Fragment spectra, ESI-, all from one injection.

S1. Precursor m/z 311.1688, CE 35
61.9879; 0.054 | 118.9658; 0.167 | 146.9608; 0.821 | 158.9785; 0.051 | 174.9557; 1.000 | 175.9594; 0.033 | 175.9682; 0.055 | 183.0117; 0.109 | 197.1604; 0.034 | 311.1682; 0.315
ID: Best ion formula, uncertain: C17H27O3S-. Much of the strong signal is not assigned to this ion. The spectrum may be mixed. It comes off at 12.3 min.

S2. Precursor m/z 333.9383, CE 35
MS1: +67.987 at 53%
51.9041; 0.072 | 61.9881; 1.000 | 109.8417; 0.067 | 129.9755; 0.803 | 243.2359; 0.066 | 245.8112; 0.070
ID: Probably not a sample metabolite as such: salt cluster ion, C4NO7F6Na2-. (p = 0.96). It comes off at 12.3 min.

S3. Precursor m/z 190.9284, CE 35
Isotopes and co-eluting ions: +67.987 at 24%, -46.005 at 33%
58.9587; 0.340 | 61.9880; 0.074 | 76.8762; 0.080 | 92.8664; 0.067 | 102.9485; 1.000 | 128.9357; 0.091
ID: Reads as inorganic or metal-containing ion. A better scan would help confirm this. (p = 0.78). It comes off at 12.3 min.

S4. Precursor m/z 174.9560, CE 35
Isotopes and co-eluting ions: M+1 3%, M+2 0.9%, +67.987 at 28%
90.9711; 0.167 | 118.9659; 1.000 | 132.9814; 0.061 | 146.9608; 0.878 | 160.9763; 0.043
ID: Probably not a sample metabolite as such: calcium adduct ion, CaC3H3O6-. (p = 0.89). It comes off at 12.3 min.

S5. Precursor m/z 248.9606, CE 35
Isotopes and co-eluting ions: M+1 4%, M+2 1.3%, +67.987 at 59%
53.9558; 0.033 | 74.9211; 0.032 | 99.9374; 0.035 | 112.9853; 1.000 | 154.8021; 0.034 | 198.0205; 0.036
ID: Reads as inorganic or metal-containing ion. (p = 0.65). It comes off at 12.3 min.

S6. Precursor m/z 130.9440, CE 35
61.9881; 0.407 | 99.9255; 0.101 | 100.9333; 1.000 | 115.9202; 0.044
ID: Reads as inorganic or metal-containing ion. (p = 0.80). It comes off at 12.3 min.

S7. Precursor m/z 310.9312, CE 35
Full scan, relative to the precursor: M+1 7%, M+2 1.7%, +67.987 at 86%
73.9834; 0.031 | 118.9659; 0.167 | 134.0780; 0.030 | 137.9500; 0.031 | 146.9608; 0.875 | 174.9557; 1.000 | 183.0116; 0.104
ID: Reads as inorganic or metal-containing ion. (p = 0.80). It comes off at 12.3 min.

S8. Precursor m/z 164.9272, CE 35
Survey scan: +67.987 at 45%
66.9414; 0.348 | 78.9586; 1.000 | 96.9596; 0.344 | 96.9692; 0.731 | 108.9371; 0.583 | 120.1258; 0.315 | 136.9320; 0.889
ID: Reads as inorganic or metal-containing ion. (p = 0.80). It comes off at 12.3 min.

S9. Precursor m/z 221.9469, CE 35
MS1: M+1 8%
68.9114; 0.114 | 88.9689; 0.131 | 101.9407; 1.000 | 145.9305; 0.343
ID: Reads as metal adduct ion. (p = 0.60). It comes off at 12.3 min.

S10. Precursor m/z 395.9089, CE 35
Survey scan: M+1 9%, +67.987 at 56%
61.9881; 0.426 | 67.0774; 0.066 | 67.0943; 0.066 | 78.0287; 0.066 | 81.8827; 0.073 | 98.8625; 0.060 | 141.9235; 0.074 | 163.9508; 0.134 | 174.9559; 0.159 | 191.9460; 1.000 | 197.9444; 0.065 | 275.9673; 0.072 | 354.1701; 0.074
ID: Reads as inorganic or metal-containing ion. (p = 0.80). It comes off at 12.3 min.

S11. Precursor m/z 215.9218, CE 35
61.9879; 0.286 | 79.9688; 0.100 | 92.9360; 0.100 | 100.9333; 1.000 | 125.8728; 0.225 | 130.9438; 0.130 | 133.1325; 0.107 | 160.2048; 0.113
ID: Reads as inorganic or metal-containing ion. (p = 0.80). It comes off at 12.3 min.

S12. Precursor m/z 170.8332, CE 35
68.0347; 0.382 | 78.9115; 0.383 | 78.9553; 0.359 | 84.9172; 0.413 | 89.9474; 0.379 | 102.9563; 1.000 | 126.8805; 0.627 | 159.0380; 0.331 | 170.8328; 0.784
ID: Reads as inorganic or metal-containing ion. (p = 0.65). It comes off at 12.3 min.

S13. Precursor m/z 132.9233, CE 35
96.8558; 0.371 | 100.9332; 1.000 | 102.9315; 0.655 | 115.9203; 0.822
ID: Reads as inorganic or metal-containing ion. (p = 0.80). It comes off at 12.3 min.

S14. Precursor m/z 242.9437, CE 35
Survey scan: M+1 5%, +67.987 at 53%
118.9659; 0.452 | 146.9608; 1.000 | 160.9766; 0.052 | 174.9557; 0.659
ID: Reads as inorganic or metal-containing ion. A better scan would help confirm this. (p = 0.78). It comes off at 12.4 min.

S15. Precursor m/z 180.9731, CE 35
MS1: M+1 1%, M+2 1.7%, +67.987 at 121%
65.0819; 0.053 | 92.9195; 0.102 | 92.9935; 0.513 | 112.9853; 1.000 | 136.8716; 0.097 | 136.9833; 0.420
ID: Reads as inorganic or metal-containing ion. (p = 0.80). It comes off at 12.4 min.

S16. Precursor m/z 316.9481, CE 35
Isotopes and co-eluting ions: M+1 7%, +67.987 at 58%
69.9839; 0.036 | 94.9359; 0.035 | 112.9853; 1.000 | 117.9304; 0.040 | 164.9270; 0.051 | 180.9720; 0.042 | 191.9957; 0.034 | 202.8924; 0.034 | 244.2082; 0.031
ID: Reads as inorganic or metal-containing ion. (p = 0.80). It comes off at 12.4 min.

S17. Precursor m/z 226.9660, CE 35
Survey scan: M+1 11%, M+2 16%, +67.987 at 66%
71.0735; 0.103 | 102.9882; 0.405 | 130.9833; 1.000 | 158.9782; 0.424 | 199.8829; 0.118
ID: Reads as inorganic or metal-containing ion. (p = 0.80). It comes off at 12.4 min.

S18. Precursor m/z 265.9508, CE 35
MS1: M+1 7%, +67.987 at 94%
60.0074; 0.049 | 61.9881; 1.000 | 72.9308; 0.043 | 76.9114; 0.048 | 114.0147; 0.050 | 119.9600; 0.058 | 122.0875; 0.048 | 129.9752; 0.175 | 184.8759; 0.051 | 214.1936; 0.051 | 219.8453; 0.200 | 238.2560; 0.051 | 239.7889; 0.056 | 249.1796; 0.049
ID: Probably not a sample metabolite as such: salt cluster ion, C3H3NO9Na3-. (p = 0.97). It comes off at 12.4 min.

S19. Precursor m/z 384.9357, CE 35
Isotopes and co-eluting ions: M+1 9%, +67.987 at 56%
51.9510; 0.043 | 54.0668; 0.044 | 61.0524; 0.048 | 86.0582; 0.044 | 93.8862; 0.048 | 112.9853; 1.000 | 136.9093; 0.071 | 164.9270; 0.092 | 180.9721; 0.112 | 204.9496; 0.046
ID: Probably not a sample metabolite as such: salt cluster ion, C6O6F9Na2-. (p = 0.94). It comes off at 12.4 min.

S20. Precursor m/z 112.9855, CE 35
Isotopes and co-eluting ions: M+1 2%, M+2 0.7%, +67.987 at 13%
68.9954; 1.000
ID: Likely Trifluoroacetic acid, O=C(O)C(F)(F)F (C2HF3O2, [M-H]-). Class: Carboxylic acids and derivatives. (p = 0.77). It comes off at 12.4 min.
Peak formulas, by exact mass: 68.9954 CF3- (CO2 lost)
Chance of each structure for C2HF3O2 [M-H]-: Trifluoroacetic acid, O=C(O)C(F)(F)F (77%); none of these (23%)

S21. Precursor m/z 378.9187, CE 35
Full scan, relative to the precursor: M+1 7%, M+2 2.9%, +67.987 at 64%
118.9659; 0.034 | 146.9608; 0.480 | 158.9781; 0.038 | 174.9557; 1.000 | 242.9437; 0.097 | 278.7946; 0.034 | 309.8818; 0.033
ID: Reads as inorganic or metal-containing ion. (p = 0.80). It comes off at 12.4 min.

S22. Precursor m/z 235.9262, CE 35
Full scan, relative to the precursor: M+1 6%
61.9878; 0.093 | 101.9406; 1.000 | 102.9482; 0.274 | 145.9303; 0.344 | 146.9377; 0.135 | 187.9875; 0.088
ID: Reads as inorganic or metal-containing ion. (p = 0.80). It comes off at 12.4 min.

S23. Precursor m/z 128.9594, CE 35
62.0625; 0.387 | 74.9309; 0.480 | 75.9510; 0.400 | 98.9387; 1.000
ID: Reads as inorganic or metal-containing ion. (p = 0.65). It comes off at 12.4 min.

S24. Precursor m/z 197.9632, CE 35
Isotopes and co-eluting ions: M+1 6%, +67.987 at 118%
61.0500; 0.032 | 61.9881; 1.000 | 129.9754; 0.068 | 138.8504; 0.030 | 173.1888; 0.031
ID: Probably not a sample metabolite as such: salt cluster ion, C2H2NO7Na2-. A better scan would help confirm this. (p = 0.95). It comes off at 12.4 min.

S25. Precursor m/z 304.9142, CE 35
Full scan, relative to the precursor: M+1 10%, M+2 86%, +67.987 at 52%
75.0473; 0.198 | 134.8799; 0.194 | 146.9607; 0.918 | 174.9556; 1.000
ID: Reads as inorganic or metal-containing ion. (p = 0.65). It comes off at 12.4 min.

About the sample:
Organism or sample type: Vibrio cholerae
Instrument: Thermo Fusion Orbitrap
Strain: N16961 background
Material: bacterial cells
Method: rp neg
Sample: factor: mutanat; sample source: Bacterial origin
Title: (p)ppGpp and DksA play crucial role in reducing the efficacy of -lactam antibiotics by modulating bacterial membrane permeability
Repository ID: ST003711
